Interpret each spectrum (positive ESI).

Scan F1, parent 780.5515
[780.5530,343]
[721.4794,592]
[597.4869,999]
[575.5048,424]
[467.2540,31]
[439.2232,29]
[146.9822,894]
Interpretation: Ion C42H80NNaO8P+, likely [M+Na]+ of C42H80NO8P; structure open. Class: Glycerophospholipids. Estimated probability 0.83. RT 18.8 min.
Peaks: m/z 146.9822 C2H5NaO4P+; m/z 575.5048 C37H67O4+; m/z 721.4794 C39H71NaO8P+ (C3H9N lost); m/z 780.5530 C42H80NNaO8P+ (precursor)

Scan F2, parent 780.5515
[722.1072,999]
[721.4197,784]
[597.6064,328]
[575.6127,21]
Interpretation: Ion formula C42H80NNaO8P+; adduct and structure open. This scan alone may not settle the call. Much of the strong signal is not assigned to this ion. RT 18.8 min.

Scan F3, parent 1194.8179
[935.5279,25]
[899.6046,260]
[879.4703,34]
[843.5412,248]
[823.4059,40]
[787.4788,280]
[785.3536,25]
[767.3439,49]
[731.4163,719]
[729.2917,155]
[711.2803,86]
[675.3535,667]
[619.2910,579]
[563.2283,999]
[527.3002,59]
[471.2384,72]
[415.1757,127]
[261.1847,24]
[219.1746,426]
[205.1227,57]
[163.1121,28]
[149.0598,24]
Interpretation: Ion formula probably C73H112NO12+. Estimated probability 0.35. RT 18.9 min.
Peaks: m/z 205.1227 C13H17O2+; m/z 219.1746 C15H23O+; m/z 415.1757 C23H27O7+; m/z 471.2384 C27H35O7+; m/z 675.3535 C40H51O9+; m/z 729.2917 C41H45O12+; m/z 731.4163 C44H59O9+; m/z 787.4788 C48H67O9+; m/z 843.5412 C52H75O9+; m/z 899.6046 C56H83O9+

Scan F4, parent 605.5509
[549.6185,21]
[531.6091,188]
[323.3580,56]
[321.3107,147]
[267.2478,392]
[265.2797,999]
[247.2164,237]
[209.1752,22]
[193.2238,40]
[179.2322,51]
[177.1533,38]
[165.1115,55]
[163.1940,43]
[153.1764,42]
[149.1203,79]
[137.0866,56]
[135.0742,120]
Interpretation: Ion formula probably C39H73O4+. This scan alone may not settle the call. Much of the strong signal is not assigned to this ion. RT 19.0 min.

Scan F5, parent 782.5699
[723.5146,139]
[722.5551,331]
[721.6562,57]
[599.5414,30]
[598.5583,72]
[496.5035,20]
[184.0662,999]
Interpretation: Ion formula probably C44H81NO8P+. This scan alone may not settle the call. RT 19.0 min.

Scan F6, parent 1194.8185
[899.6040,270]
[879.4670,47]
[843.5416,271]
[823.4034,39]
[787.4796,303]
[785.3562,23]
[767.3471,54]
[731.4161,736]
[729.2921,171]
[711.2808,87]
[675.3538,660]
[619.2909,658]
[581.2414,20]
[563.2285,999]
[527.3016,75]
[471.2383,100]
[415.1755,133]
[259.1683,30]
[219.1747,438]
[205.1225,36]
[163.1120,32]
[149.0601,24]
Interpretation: Ion formula probably C73H112NO12+. Estimated probability 0.35. RT 19.1 min.
Peaks: m/z 219.1747 C15H23O+; m/z 415.1755 C23H27O7+; m/z 471.2383 C27H35O7+; m/z 675.3538 C40H51O9+; m/z 729.2921 C41H45O12+; m/z 731.4161 C44H59O9+; m/z 787.4796 C48H67O9+; m/z 843.5416 C52H75O9+; m/z 899.6040 C56H83O9+

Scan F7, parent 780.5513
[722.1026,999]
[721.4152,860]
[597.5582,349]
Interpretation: Ion formula C42H80NNaO8P+; adduct and structure open. This scan alone may not settle the call. Much of the strong signal is not assigned to this ion. RT 19.1 min.

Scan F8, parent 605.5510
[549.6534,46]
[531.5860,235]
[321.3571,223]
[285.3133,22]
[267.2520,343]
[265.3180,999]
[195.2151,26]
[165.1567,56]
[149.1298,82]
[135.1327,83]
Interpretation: Ion formula probably C39H73O4+. This scan alone may not settle the call. Much of the strong signal is not assigned to this ion. RT 19.1 min.

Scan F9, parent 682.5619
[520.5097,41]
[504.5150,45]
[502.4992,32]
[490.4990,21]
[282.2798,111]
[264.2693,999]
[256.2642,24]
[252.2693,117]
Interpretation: Probably HexCer 34:1;O2, C40H77NO8, as [M+H-H2O]+. Estimated probability 0.81. RT 19.2 min.
Peaks: m/z 252.2693 C17H34N+; m/z 264.2693 C18H34N+; m/z 282.2798 C18H36NO+; m/z 504.5150 C34H66NO+; m/z 520.5097 C34H66NO2+

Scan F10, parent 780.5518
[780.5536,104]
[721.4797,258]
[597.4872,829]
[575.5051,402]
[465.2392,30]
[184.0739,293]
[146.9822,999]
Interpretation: Ion C42H80NNaO8P+, likely [M+Na]+ of C42H80NO8P; structure open. Class: Glycerophospholipids. Estimated probability 0.83. RT 19.2 min.
Peaks: m/z 146.9822 C2H5NaO4P+; m/z 575.5051 C37H67O4+; m/z 721.4797 C39H71NaO8P+ (C3H9N lost); m/z 780.5536 C42H80NNaO8P+ (precursor)

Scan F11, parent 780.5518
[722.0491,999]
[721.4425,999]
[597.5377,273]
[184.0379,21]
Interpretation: Ion formula C42H80NNaO8P+; adduct and structure open. This scan alone may not settle the call. Much of the strong signal is not assigned to this ion. RT 19.2 min.

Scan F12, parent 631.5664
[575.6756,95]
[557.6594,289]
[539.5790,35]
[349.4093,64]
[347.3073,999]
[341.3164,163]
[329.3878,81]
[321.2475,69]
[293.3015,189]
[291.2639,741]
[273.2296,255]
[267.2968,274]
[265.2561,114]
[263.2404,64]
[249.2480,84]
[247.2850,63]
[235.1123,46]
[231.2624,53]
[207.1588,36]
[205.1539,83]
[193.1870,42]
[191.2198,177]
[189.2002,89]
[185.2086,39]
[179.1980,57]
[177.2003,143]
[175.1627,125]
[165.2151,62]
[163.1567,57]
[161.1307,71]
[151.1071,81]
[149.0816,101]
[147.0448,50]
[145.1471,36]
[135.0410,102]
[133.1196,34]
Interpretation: Ion formula probably C41H75O4+. Much of the strong signal is not assigned to this ion. RT 19.2 min.

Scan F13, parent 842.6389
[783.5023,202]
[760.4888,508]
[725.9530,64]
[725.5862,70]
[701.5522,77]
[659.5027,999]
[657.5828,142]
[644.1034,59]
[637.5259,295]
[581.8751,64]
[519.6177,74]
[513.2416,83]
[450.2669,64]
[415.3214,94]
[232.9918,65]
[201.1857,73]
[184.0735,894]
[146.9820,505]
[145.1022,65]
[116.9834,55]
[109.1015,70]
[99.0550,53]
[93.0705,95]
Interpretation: Low-mass fragments fit 109.1015 C8H13+, 99.0550 C4H7N2O+, 93.0705 C7H9+. RT 19.4 min.

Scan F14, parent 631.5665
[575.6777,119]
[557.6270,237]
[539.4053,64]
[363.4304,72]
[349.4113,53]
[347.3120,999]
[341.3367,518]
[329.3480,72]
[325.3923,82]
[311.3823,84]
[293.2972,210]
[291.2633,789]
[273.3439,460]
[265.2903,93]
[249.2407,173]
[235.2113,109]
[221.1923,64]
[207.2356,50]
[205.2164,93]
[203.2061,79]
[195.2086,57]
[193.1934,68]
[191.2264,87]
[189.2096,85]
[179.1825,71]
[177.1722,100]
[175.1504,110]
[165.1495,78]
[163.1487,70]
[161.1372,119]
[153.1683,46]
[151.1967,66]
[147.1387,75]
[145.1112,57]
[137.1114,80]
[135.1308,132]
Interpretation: Ion formula probably C41H75O4+. Much of the strong signal is not assigned to this ion. RT 19.4 min.

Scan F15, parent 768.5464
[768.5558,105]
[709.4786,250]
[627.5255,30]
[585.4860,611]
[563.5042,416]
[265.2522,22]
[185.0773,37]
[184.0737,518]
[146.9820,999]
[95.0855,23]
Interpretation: Ion formula probably C43H77NO8P+. The selected precursor is its M+2 isotope peak. RT 19.5 min.

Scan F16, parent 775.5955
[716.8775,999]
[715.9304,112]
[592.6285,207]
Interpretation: Ion formula probably C42H84N2O8P+. Much of the strong signal is not assigned to this ion. RT 19.6 min.

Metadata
Species: Homo sapiens
Acquired on: LTQ Orbitrap Velos
Strain: HEK293T
Material: cells
Treatment: empty vector control (PLVX)
Time: 48 h
Data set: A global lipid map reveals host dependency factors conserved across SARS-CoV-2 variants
